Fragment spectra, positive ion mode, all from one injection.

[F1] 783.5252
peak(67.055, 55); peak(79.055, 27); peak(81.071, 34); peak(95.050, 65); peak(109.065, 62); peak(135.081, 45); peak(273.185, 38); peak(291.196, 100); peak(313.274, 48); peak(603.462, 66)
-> Precursor loses C6H12O6 to 603.462. Low-mass fragments fit 135.081 C9H11O+, 109.065 C7H9O+, 95.050 C6H7O+. Energy setting: 27.5.

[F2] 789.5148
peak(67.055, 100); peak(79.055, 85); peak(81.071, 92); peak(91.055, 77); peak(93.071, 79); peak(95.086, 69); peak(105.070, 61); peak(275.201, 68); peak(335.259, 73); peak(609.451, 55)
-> Precursor loses C6H12O6 to 609.451. Low-mass fragments fit 105.070 C8H9+, 95.086 C7H11+, 93.071 C7H9+, 91.055 C7H7+. Commonly read as 91.055 (benzyl or tropylium), though other structures fit. Energy setting: 27.5.

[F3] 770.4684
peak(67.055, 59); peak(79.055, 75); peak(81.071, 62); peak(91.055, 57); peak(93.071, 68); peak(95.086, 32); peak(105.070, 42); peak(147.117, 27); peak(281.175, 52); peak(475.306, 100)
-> Low-mass fragments fit 147.117 C11H15+, 105.070 C8H9+, 95.086 C7H11+, 93.071 C7H9+, 91.055 C7H7+. Commonly read as 91.055 (benzyl or tropylium), though other structures fit. Energy setting: 27.5.

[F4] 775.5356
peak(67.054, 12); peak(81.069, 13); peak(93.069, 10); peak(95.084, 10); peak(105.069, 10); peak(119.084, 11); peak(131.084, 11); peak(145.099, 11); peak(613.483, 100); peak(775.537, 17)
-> Precursor loses C6H10O5 to 613.483. Energy setting: 27.5.

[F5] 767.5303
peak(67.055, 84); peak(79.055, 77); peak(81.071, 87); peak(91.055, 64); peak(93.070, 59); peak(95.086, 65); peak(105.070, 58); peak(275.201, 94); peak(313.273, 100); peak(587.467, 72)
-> Precursor loses C6H12O6 to 587.467. Low-mass fragments fit 105.070 C8H9+, 95.086 C7H11+, 93.070 C7H9+, 91.055 C7H7+. Commonly read as 91.055 (benzyl or tropylium), though other structures fit. Energy setting: 27.5.

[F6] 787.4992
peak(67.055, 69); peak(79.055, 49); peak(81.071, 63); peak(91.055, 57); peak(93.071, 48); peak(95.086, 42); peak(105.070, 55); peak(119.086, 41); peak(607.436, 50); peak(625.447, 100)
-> Precursor loses C6H10O5 to 625.447, C6H12O6 to 607.436. Low-mass fragments fit 119.086 C9H11+, 105.070 C8H9+, 95.086 C7H11+, 93.071 C7H9+, 91.055 C7H7+. Commonly read as 91.055 (benzyl or tropylium), though other structures fit. Energy setting: 27.5.

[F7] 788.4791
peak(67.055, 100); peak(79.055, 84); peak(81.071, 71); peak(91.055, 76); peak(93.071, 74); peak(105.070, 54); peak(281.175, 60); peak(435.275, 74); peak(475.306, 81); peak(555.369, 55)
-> C40H70NO14+; most likely C40H66O14 as [M+NH4]+. No structure assigned. Confidence 0.81. Energy setting: 27.5.
Peak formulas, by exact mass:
  m/z 475.306 C28H43O6+
  m/z 435.275 C25H39O6+
  m/z 281.175 C16H25O4+
  m/z 105.070 C8H9+
  m/z 93.071 C7H9+
  m/z 91.055 C7H7+
  m/z 81.071 C6H9+
  m/z 79.055 C6H7+
  m/z 67.055 C5H7+

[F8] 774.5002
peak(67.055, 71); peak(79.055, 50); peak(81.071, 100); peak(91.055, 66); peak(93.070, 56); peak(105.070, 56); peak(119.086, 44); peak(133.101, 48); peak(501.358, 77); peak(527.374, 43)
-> Low-mass fragments fit 133.101 C10H13+, 119.086 C9H11+, 105.070 C8H9+, 93.070 C7H9+, 91.055 C7H7+. Commonly read as 91.055 (benzyl or tropylium), though other structures fit. Energy setting: 27.5.

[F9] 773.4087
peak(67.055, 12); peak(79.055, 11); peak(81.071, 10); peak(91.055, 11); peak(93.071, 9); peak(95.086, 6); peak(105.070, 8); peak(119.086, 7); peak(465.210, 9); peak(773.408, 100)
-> Ion formula probably C40H62NaO13+. Confidence 0.57. Energy setting: 27.5.
Peak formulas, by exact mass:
  m/z 773.408 precursor
  m/z 465.210 C22H34NaO9+
  m/z 119.086 C9H11+
  m/z 105.070 C8H9+
  m/z 95.086 C7H11+
  m/z 93.071 C7H9+
  m/z 91.055 C7H7+
  m/z 81.071 C6H9+
  m/z 79.055 C6H7+
  m/z 67.055 C5H7+
Candidates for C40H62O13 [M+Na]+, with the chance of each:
  C=C1CC2CCC(O)C=CC(O)C3OC4CCC(CC(=O)CC5C(CC6OC(CCC1O2)CC(C)C6=C)OC(CC(O)CO)C5OC)OC4C(O)C3O, p=18%
  C=C1CC2CCC(=O)CC3OC4C(O)CC(CCC(O)CC(=O)CC5C(CC6OC(CCC1O2)CC(C)C6=C)OC(CC(O)CO)C5OC)OC4C3O, p=6%
  other, p=76%

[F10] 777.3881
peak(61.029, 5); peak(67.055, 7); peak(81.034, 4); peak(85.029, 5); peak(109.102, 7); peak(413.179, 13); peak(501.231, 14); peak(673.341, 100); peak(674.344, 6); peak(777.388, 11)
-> Ion formula probably C35H62NaO17+. Confidence 0.59. Energy setting: 27.5.
Peak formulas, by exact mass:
  m/z 777.388 precursor
  m/z 673.341 C31H54NaO14+
  m/z 501.231 C22H38NaO11+
  m/z 413.179 C18H30NaO9+
  m/z 109.102 C8H13+
  m/z 85.029 C4H5O2+
  m/z 81.034 C5H5O+
  m/z 67.055 C5H7+
  m/z 61.029 C2H5O2+

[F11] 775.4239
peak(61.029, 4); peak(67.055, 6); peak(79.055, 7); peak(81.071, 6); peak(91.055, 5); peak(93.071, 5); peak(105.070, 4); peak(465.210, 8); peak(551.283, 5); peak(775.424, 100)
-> Low-mass fragments fit 105.070 C8H9+, 93.071 C7H9+, 91.055 C7H7+. Commonly read as 91.055 (benzyl or tropylium), though other structures fit. Energy setting: 27.5.

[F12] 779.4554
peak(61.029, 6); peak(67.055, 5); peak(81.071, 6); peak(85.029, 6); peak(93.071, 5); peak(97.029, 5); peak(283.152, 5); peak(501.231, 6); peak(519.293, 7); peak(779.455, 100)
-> Low-mass fragments fit 97.029 C5H5O2+, 85.029 C4H5O2+. Energy setting: 27.5.

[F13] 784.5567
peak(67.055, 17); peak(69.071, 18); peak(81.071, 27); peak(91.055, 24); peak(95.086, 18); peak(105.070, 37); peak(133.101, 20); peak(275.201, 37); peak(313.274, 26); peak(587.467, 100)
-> Low-mass fragments fit 133.101 C10H13+, 105.070 C8H9+, 95.086 C7H11+, 91.055 C7H7+. Commonly read as 91.055 (benzyl or tropylium), though other structures fit. Energy setting: 27.5.

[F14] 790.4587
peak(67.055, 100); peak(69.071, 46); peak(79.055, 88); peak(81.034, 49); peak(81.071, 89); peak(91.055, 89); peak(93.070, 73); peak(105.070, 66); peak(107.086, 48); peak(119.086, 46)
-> Low-mass fragments fit 119.086 C9H11+, 107.086 C8H11+, 105.070 C8H9+, 93.070 C7H9+, 91.055 C7H7+. Commonly read as 91.055 (benzyl or tropylium), though other structures fit. Energy setting: 27.5.

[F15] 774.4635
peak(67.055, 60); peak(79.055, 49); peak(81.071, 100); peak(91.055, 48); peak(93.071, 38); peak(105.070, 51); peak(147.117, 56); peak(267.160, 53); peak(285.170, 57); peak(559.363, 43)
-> C39H68NO14+; most likely C39H64O14 as [M+NH4]+. No structure assigned. Confidence 0.80. Energy setting: 27.5.
Peak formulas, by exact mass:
  m/z 285.170 C15H25O5+
  m/z 267.160 C15H23O4+
  m/z 147.117 C11H15+
  m/z 105.070 C8H9+
  m/z 93.071 C7H9+
  m/z 91.055 C7H7+
  m/z 81.071 C6H9+
  m/z 79.055 C6H7+
  m/z 67.055 C5H7+

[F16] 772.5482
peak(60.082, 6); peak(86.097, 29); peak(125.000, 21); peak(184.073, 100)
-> Likely the lipid PC 34:3;O (C42H78NO9P, [M+H]+). Confidence 0.87. Energy setting: 27.5.
Peak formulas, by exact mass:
  m/z 184.073 C5H15NO4P+
  m/z 125.000 C2H6O4P+
  m/z 86.097 C5H12N+
  m/z 60.082 C3H10N+

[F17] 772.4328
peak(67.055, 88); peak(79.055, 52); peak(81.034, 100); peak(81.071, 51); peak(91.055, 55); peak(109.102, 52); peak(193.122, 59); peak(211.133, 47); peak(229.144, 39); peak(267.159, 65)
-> Low-mass fragments fit 109.102 C8H13+, 91.055 C7H7+. Commonly read as 91.055 (benzyl or tropylium), though other structures fit. Energy setting: 27.5.

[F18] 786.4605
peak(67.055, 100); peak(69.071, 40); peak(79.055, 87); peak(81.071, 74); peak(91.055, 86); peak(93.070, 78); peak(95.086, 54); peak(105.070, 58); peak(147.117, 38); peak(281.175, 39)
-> Low-mass fragments fit 147.117 C11H15+, 105.070 C8H9+, 95.086 C7H11+, 93.070 C7H9+, 91.055 C7H7+. Commonly read as 91.055 (benzyl or tropylium), though other structures fit. Energy setting: 27.5.

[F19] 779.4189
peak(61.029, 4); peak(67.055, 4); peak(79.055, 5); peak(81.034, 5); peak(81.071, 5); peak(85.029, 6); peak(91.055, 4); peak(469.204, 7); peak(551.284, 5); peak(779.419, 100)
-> Low-mass fragments fit 91.055 C7H7+. Commonly read as 91.055 (benzyl or tropylium), though other structures fit. Energy setting: 27.5.

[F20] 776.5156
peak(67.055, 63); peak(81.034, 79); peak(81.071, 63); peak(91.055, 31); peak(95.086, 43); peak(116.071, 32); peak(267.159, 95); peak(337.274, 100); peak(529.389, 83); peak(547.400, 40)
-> Low-mass fragments fit 116.071 C5H10NO2+, 95.086 C7H11+. Energy setting: 27.5.

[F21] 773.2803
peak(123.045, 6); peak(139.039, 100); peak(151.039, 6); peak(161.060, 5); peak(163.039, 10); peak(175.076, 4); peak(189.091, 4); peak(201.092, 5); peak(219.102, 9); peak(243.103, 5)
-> Low-mass fragments fit 139.039 C7H7O3+, 123.045 C7H7O2+. Energy setting: 27.5.

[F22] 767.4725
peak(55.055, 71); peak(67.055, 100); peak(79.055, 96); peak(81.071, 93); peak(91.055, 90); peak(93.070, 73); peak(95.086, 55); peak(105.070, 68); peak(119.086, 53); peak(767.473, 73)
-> Low-mass fragments fit 119.086 C9H11+, 105.070 C8H9+, 95.086 C7H11+, 93.070 C7H9+, 91.055 C7H7+. Commonly read as 91.055 (benzyl or tropylium), though other structures fit. Energy setting: 27.5.

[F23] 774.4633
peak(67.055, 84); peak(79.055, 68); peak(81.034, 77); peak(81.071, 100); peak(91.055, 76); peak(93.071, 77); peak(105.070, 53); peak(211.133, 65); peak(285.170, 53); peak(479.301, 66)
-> C39H68NO14+; most likely C39H64O14 as [M+NH4]+. No structure assigned. Confidence 0.81. Energy setting: 27.5.
Peak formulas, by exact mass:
  m/z 479.301 C27H43O7+
  m/z 285.170 C15H25O5+
  m/z 211.133 C12H19O3+
  m/z 105.070 C8H9+
  m/z 93.071 C7H9+
  m/z 91.055 C7H7+
  m/z 81.071 C6H9+
  m/z 81.034 C5H5O+
  m/z 79.055 C6H7+
  m/z 67.055 C5H7+

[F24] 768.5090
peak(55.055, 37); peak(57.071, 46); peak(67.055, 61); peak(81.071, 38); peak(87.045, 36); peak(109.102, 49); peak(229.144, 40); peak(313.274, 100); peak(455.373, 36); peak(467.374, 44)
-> Low-mass fragments fit 109.102 C8H13+. Energy setting: 27.5.

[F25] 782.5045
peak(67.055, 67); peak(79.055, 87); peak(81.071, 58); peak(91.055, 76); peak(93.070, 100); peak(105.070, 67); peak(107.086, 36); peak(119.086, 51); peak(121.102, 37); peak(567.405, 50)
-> Low-mass fragments fit 121.102 C9H13+, 119.086 C9H11+, 107.086 C8H11+, 105.070 C8H9+, 93.070 C7H9+, 91.055 C7H7+. Commonly read as 91.055 (benzyl or tropylium), though other structures fit. Energy setting: 27.5.

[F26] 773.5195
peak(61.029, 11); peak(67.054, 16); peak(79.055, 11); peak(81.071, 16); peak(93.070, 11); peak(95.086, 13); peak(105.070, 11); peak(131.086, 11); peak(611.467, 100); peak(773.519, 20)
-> Precursor loses C6H10O5 to 611.467. Low-mass fragments fit 131.086 C10H11+, 105.070 C8H9+, 95.086 C7H11+, 93.070 C7H9+, 67.054 C5H7+, 61.029 C2H5O2+. Energy setting: 27.5.

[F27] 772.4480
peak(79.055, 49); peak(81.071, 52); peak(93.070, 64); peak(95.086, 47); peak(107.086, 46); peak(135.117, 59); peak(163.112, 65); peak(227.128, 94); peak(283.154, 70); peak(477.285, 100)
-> C39H66NO14+; most likely C39H62O14 as [M+NH4]+. No structure assigned. Confidence 0.82. Energy setting: 27.5.
Peak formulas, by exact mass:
  m/z 477.285 C27H41O7+
  m/z 283.154 C15H23O5+
  m/z 227.128 C12H19O4+
  m/z 163.112 C11H15O+
  m/z 135.117 C10H15+
  m/z 107.086 C8H11+
  m/z 95.086 C7H11+
  m/z 93.070 C7H9+
  m/z 81.071 C6H9+
  m/z 79.055 C6H7+

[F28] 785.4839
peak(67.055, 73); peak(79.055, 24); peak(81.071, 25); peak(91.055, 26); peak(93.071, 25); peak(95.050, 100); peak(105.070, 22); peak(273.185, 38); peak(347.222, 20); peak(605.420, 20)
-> Precursor loses C6H12O6 to 605.420. Low-mass fragments fit 105.070 C8H9+, 95.050 C6H7O+, 93.071 C7H9+, 91.055 C7H7+. Commonly read as 91.055 (benzyl or tropylium), though other structures fit. Energy setting: 27.5.

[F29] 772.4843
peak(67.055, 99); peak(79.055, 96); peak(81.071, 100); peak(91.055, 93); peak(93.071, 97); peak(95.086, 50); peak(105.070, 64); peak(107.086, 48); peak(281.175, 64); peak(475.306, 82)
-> Low-mass fragments fit 107.086 C8H11+, 105.070 C8H9+, 95.086 C7H11+, 93.071 C7H9+, 91.055 C7H7+. Commonly read as 91.055 (benzyl or tropylium), though other structures fit. Energy setting: 27.5.

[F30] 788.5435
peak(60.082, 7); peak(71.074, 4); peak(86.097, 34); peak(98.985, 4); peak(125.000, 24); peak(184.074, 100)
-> Likely the lipid PS 36:2 (C42H78NO10P, [M+H]+). Confidence 0.83. Energy setting: 27.5.
Peak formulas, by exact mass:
  m/z 184.074 C5H15NO4P+
  m/z 125.000 C2H6O4P+
  m/z 98.985 H4O4P+
  m/z 86.097 C5H12N+
  m/z 60.082 C3H10N+

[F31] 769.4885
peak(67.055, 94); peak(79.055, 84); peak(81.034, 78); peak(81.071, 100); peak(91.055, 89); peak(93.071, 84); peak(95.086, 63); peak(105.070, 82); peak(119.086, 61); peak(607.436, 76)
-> Precursor loses C6H10O5 to 607.436. Low-mass fragments fit 119.086 C9H11+, 105.070 C8H9+, 95.086 C7H11+, 93.071 C7H9+. Energy setting: 27.5.

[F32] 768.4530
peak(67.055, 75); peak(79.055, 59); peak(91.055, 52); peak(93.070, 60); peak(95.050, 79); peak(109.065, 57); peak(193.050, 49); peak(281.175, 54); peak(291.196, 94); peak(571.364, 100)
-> C40H66NO13+; most likely C40H62O13 as [M+NH4]+. No structure assigned. Confidence 0.75. Energy setting: 27.5.
Peak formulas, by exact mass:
  m/z 571.364 C34H51O7+
  m/z 291.196 C18H27O3+
  m/z 281.175 C16H25O4+
  m/z 193.050 C10H9O4+
  m/z 109.065 C7H9O+
  m/z 95.050 C6H7O+
  m/z 93.070 C7H9+
  m/z 91.055 C7H7+
  m/z 79.055 C6H7+
  m/z 67.055 C5H7+

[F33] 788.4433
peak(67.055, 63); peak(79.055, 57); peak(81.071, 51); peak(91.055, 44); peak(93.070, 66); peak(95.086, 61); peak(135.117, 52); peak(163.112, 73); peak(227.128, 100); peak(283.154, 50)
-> Low-mass fragments fit 163.112 C11H15O+, 135.117 C10H15+, 95.086 C7H11+, 93.070 C7H9+, 91.055 C7H7+. Commonly read as 91.055 (benzyl or tropylium), though other structures fit. Energy setting: 27.5.

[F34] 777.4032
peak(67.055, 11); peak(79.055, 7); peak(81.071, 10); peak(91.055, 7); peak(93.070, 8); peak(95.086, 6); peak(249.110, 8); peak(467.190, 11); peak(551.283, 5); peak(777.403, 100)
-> Low-mass fragments fit 95.086 C7H11+, 93.070 C7H9+, 91.055 C7H7+. Commonly read as 91.055 (benzyl or tropylium), though other structures fit. Energy setting: 27.5.

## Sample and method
Organism listed for the study: Saraca dives
Instrument: Q Exactive
Data set: Reference metabolome of Saraca dives, several tissues, redundant spectra removed
